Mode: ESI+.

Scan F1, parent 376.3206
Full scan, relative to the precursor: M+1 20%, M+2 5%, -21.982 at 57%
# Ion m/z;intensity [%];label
67.055;15;C5H7+
70.065;13;C4H8N+
72.081;82;C4H10N+
79.054;17;C6H7+
90.092;17;C4H12NO+
91.054;18;C7H7+
92.003;32;
95.049;13;C6H7O+
99.044;19;C5H7O2+
376.321;100;C24H42NO2+ (precursor)
Interpretation: Tentative composition C24H42NO2+. Elutes at 1639 s. Energy setting: 53.
Structure candidates for C24H41NO2 [M+H]+, most likely first: CCCCCC=CCC=CCC=CCC=CCCCC(=O)OCCN(C)C 13%; N-(4-hydroxybutyl)icosa-5,8,11,14-tetraenamide, CCCCCC=CCC=CCC=CCC=CCCCC(=O)NCCCCO 11%; CCCCCCC#CC1CCCC1CC=CCCCC(=O)OCCN(C)C 5%; none of these 71%

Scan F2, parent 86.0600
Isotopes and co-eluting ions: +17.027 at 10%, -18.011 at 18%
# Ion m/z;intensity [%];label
51.977;6;
55.965;7;
58.065;26;C3H8N+ (CO lost)
75.041;6;
82.961;6;
86.060;100;C4H8NO+ (precursor)
Interpretation: Tentative composition C4H8NO+. Elutes at 1639 s. Energy setting: 53.
Structure candidates for C4H7NO [M+H]+, most likely first: 1,3-dimethylaziridin-2-one, CC1C(=O)N1C 25%; 3-ethylaziridin-2-one, CCC1NC1=O 3%; none of these 72%

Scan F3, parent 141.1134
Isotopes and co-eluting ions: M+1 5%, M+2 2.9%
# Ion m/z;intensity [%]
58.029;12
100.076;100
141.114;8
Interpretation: Tentative composition C6H13N4+. Elutes at 1636 s. Energy setting: 53.

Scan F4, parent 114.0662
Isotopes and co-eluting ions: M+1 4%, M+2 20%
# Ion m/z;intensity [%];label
72.044;1;C3H6NO+ (CH2N2 lost)
86.071;7;C3H8N3+ (CO lost)
104.082;3;
114.066;100;C4H8N3O+ (precursor)
Interpretation: Likely Creatinine, CN1CC(=O)NC1=N (C4H7N3O, [M+H]+). Elutes at 1641 s. Energy setting: 53.
Structure candidates, most likely first: Creatinine, CN1CC(=O)NC1=N as [M+H]+ 71%; Creatine, CN(CC(=O)O)C(=N)N as [M+H-H2O]+ 5%; none of these 24%

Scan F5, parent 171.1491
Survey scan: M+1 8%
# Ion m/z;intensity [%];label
55.055;45;C4H7+ (C5H12N2O lost)
72.044;100;C3H6NO+ (C6H13N lost)
83.085;23;C6H11+ (C3H8N2O lost)
84.045;25;C4H6NO+ (C5H13N lost)
88.039;55;
89.071;31;C3H9N2O+ (C6H10 lost)
130.049;19;
130.160;23;
131.953;17;
171.149;70;C9H19N2O+ (precursor)
Interpretation: Tentatively 3-Cyclohexyl-1,1-dimethylurea, CN(C)C(=O)NC1CCCCC1 (C9H18N2O, [M+H]+). Elutes at 1639 s. Energy setting: 53.
Structure candidates for C9H18N2O [M+H]+, most likely first: 3-Cyclohexyl-1,1-dimethylurea, CN(C)C(=O)NC1CCCCC1 58%; N,N,4,4,6-pentamethyl-5,6-dihydro-1,3-oxazin-2-amine, CC1CC(C)(C)N=C(N(C)C)O1 10%; none of these 32%

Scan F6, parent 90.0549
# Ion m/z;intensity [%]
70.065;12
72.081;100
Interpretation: Composition C3H8NO2+; not identified further. Some main peaks are unassigned, so the spectrum may be mixed. The spectrum may be mixed. Elutes at 1638 s. Energy setting: 53.

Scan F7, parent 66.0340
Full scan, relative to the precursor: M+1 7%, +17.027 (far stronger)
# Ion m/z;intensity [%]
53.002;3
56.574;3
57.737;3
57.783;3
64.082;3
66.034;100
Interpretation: Tentative composition C4H4N+. This ion alone may not settle the call. Elutes at 1636 s. Energy setting: 53.

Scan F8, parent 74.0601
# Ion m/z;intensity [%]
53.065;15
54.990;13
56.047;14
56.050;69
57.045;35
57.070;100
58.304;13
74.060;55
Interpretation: Ion C3H8NO+, likely [M+H]+ of C3H7NO; structure open. The spectrum may be mixed. Elutes at 1639 s. Energy setting: 53.

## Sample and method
MS platform: Thermo Q Exactive Orbitrap
Preparation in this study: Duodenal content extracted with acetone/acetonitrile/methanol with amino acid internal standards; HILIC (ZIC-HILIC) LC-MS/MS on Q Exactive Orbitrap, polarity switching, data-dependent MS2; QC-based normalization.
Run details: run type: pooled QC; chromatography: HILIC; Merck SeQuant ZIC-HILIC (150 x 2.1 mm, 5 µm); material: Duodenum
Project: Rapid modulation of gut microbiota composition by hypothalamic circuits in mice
